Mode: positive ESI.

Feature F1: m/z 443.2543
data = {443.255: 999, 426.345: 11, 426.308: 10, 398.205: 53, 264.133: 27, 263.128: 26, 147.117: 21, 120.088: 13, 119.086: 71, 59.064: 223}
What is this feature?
Fragments with one fitting formula: 147.117 C11H15+, 119.086 C9H11+. Formula: undetermined. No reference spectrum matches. tR 56 s.

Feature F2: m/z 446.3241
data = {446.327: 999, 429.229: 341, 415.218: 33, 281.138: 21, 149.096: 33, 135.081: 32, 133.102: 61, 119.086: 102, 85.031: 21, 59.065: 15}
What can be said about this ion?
Fragments with one fitting formula: 135.081 C9H11O+, 133.102 C10H13+, 119.086 C9H11+. Formula: undetermined. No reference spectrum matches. tR 53 s.

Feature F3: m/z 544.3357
data = {544.338: (999, "C28H51NO7P+ (precursor)"), 527.402: 39, 527.300: 664, 526.322: 41, 415.217: 30, 184.073: (120, "C5H15NO4P+"), 113.097: (574, "C7H13O+"), 102.129: (45, "C6H16N+"), 95.089: 27, 88.115: 19}
Annotation?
Best ion formula, uncertain: C28H51NO7P+. This scan alone may not settle the call. tR 76 s.

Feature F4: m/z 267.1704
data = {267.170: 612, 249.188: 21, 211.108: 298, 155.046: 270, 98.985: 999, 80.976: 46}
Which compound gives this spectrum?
Neutral losses: C4H8 to 211.108. Candidate ion formulas, none certain: C12H28O4P+, score 0.19. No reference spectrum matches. tR 65 s.

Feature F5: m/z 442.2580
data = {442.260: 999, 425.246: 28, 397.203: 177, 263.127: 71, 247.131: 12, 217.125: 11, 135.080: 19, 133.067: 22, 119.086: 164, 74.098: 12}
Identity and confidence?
Neutral losses: C2H7N to 397.203. Fragments with one fitting formula: 119.086 C9H11+. Formula: undetermined. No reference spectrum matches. tR 53 s.

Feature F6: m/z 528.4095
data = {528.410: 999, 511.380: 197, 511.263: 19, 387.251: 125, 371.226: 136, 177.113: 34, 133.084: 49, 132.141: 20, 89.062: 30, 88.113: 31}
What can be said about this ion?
Best ion formula, uncertain: C26H58NO9+. This scan alone may not settle the call. tR 64 s.

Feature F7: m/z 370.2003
data = {370.202: (153, "C22H28NO4+ (precursor)"), 353.270: 79, 335.294: 71, 227.128: (396, "C12H19O4+"), 203.143: (259, "C14H19O+"), 203.105: 142, 165.090: 50, 157.101: (999, "C12H13+"), 142.077: (216, "C11H10+•"), 121.065: (74, "C8H9O+")}
Identity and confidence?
Best ion formula, uncertain: C22H28NO4+. Another ion of the same compound would help confirm this. tR 93 s.

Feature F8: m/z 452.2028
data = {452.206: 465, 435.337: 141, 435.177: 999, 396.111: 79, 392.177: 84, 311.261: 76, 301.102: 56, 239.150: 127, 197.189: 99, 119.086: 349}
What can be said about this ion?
Neutral losses: NH3 to 435.177. Candidate ion formulas, none certain: C21H30N3O8+, score 0.52. If C21H30N3O8+: fragment formulas: 435.177 C21H27N2O8+, 301.102 C12H17N2O7+, 239.150 C10H23O6+, 197.189 C13H25O+, 119.086 C9H11+. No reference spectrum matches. tR 58 s.

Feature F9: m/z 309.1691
data = {292.261: 108, 249.112: (676, "C14H17O4+"), 231.103: (848, "C14H15O3+"), 159.118: (197, "C12H15+"), 159.078: 75, 152.106: 82, 144.093: 73, 133.065: (999, "C9H9O+"), 131.085: (69, "C10H11+"), 105.072: 84}
Identity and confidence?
Likely formula C17H24O5 ([M+H]+, ion C17H25O5+). tR 73 s.

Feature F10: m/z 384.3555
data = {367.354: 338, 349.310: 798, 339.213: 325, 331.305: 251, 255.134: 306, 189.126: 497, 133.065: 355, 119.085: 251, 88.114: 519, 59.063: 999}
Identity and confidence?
Fragments with one fitting formula: 119.085 C9H11+. Formula: undetermined. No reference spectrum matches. tR 86 s.

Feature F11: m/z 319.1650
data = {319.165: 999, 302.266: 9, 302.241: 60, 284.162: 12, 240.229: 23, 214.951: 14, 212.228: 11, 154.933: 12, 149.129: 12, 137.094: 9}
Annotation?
Best ion formula, uncertain: C20H24NaO2+. Another ion of the same compound would help confirm this. tR 75 s.

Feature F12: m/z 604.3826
data = {604.384: (999, "C34H54NO8+ (precursor)"), 587.355: (26, "C34H51O8+"), 531.294: (112, "C30H43O8+"), 475.234: (176, "C26H35O8+"), 263.164: (446, "C16H23O3+ (piece *CCOC(=O)CCc1cc(C)c(O)c(C(C)(C)C)c1)"), 219.139: (24, "C14H19O2+ (piece *C(=O)CCc1cc(C)c(O)c(C(C)(C)C)c1)"), 207.102: (256, "C12H15O3+"), 177.127: (178, "C12H17O+ (piece *Cc1cc(C)c(O)c(C(C)(C)C)c1)"), 163.075: (23, "C10H11O2+"), 121.064: 17}
Best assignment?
[M+NH4]+ of C34H50O8, probably Cc1cc(CCC(=O)OCCOCCOCCOC(=O)CCc2cc(C)c(O)c(C(C)(C)C)c2)cc(C(C)(C)C)c1O. Class: Benzene and substituted derivatives. tR 67 s.
Structure candidates for C34H50O8 [M+NH4]+, most likely first: Cc1cc(CCC(=O)OCCOCCOCCOC(=O)CCc2cc(C)c(O)c(C(C)(C)C)c2)cc(C(C)(C)C)c1O (0.81); Cc1cc(O)c(C(C)(C)C)cc1CCC(=O)OCCOCCOCCOC(=O)CCc1cc(C(C)(C)C)c(O)cc1C (0.05); something else (0.14)

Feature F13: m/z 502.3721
data = {502.371: (999, "C27H52NO7+ (precursor)"), 485.346: (456, "C27H49O7+"), 485.291: 288, 359.205: (168, "C18H31O7+"), 291.228: 71, 247.203: 40, 189.162: 107, 133.084: 44, 119.087: 59, 88.112: 136}
What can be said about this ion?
Composition C27H52NO7+; not identified further. This scan alone may not settle the call. tR 87 s.

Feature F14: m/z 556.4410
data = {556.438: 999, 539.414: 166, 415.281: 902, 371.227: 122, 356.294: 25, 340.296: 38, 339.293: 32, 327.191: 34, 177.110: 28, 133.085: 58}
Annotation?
Best ion formula, uncertain: C28H62NO9+. This scan alone may not settle the call. tR 82 s.

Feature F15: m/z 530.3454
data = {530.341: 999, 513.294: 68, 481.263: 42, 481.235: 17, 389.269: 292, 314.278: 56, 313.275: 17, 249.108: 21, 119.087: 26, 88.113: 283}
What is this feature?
Fragments with one fitting formula: 119.087 C9H11+. Formula: undetermined. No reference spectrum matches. tR 74 s.

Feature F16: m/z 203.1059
data = {186.108: 165, 168.102: 155, 157.101: (955, "C12H13+"), 151.075: (164, "C9H11O2+"), 143.057: 215, 142.079: (999, "C11H10+•"), 141.068: 469, 115.057: 131, 101.004: 154, 82.999: 229}
Identity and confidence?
Best ion formula, uncertain: C13H15O2+. This spectrum alone may not be enough to confirm it. tR 88 s.

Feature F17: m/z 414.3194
data = {414.322: (936, "C23H44NO5+ (precursor)"), 397.294: (999, "C23H41O5+"), 397.201: 261, 271.154: (940, "C14H23O5+"), 209.117: (88, "C12H17O3+"), 165.092: (120, "C10H13O2+"), 133.065: (150, "C9H9O+"), 121.064: (128, "C8H9O+"), 119.087: 80, 88.113: 110}
What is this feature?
[M+NH4]+ of C23H40O5; a weak lead is CCCCCCC(C)(C)c1ccc(OCCOCCOCCOCCO)cc1 or something close to it. tR 89 s.
Structure candidates for C23H40O5 [M+NH4]+, most likely first: CCCCCCC(C)(C)c1ccc(OCCOCCOCCOCCO)cc1 (0.43); nonoxynol 4, CCCCCCCCCc1ccc(OCCOCCOCCOCCO)cc1 (0.14); CCCCCC(C)(CC)c1ccc(OCCOCCOCCOCCO)cc1 (0.03); something else (0.40)

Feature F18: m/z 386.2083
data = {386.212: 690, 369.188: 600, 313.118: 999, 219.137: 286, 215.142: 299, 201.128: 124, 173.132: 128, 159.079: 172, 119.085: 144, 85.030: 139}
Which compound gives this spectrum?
Fragments with one fitting formula: 173.132 C13H17+, 119.085 C9H11+. Formula: undetermined. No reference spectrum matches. tR 66 s.

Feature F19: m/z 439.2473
data = {439.246: (856, "C27H35O5+ (precursor)"), 338.212: 32, 305.172: 67, 263.129: 38, 261.112: (562, "C15H17O4+"), 133.065: (158, "C9H9O+"), 129.056: 26, 119.086: (999, "C9H11+"), 111.046: 56, 83.051: 26}
Identity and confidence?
Best ion formula, uncertain: C27H35O5+. tR 56 s.

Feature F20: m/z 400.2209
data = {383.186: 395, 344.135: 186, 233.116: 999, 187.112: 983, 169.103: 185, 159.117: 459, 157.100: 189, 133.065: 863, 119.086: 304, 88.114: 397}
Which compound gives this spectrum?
Fragments with one fitting formula: 159.117 C12H15+, 119.086 C9H11+. Formula: undetermined. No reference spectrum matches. tR 58 s.

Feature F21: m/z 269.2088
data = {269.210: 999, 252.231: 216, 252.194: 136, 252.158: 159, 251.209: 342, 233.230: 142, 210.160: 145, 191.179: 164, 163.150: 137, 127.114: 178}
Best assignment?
Best ion formula, uncertain: C16H29O3+. This scan alone may not settle the call. tR 65 s.

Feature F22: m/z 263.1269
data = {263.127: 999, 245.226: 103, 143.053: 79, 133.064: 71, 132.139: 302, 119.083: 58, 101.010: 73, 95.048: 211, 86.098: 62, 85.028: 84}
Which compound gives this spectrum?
Best ion formula, uncertain: C15H19O4+. This spectrum alone may not be enough to confirm it. tR 62 s.

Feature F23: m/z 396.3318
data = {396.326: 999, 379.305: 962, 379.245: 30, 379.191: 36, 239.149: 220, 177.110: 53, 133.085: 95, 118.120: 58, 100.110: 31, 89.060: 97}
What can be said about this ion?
Neutral losses: NH3 to 379.305. Fragments with one fitting formula: 89.060 C4H9O2+. Formula: undetermined. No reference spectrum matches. tR 70 s.

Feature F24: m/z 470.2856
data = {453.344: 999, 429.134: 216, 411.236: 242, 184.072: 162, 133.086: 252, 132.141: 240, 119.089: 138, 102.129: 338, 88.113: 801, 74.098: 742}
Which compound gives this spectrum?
Fragments with one fitting formula: 102.129 C6H16N+, 88.113 C5H14N+. Formula: undetermined. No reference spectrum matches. tR 59 s.

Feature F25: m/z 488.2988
data = {488.301: (999, "C28H42NO6+ (precursor)"), 471.334: 68, 471.274: (276, "C28H39O6+"), 415.210: (456, "C24H31O6+"), 249.113: (126, "C14H17O4+"), 231.103: (57, "C14H15O3+"), 135.079: 62, 133.066: (93, "C9H9O+"), 119.086: (214, "C9H11+"), 74.098: 124}
Best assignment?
Best ion formula, uncertain: C28H42NO6+. tR 69 s.

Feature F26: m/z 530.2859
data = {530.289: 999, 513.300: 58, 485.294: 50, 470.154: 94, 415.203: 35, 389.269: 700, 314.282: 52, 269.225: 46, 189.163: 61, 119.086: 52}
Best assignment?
Neutral losses: C2H8NO4P to 389.269. Fragments with one fitting formula: 119.086 C9H11+. Formula: undetermined. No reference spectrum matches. tR 87 s.

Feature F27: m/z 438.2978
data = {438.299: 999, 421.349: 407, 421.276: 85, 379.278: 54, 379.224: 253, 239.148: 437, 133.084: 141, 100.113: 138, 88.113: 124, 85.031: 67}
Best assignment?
Composition C23H45KNO4+; not identified further. Another ion of the same compound would help confirm this. tR 89 s.

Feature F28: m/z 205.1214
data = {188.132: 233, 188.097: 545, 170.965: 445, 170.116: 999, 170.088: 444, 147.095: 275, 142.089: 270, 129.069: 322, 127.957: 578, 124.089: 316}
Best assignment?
Best ion formula, uncertain: C13H17O2+. This spectrum alone may not be enough to confirm it. Much of the strong signal is not assigned to this ion. tR 85 s.

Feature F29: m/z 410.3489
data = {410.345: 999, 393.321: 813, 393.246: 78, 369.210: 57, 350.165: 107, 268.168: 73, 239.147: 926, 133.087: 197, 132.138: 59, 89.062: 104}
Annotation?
Fragments with one fitting formula: 133.087 C6H13O3+, 132.138 C7H18NO+. Formula: undetermined. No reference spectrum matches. tR 84 s.

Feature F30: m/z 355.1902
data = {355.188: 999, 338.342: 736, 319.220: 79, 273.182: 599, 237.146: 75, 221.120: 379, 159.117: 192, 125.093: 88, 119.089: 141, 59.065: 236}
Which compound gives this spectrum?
Fragments with one fitting formula: 159.117 C12H15+. Formula: undetermined. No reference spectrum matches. tR 83 s.

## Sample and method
This injection: run type: pooled QC
Data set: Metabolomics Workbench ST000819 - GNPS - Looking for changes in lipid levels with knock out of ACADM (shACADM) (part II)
